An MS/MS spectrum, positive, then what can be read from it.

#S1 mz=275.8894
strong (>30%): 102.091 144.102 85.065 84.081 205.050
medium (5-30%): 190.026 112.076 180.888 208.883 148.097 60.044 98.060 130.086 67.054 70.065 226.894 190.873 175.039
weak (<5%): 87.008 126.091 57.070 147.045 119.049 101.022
Low-mass fragments fit 70.065 C4H8N+, 67.054 C5H7+, 60.044 C2H6NO+. Retention time: 159 s.

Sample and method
Organism: Piper
Mass spectrometer: Orbitrap ID-X
Preparation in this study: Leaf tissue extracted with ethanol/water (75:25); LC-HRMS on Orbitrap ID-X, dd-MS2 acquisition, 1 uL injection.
Sample: material: leaf; method: LC-HRMS Orbitrap ID-X, dd-MS2, 1 uL injection; extract: ethanol/water 75:25
Title: Piper Plants LC-HRMS Screening
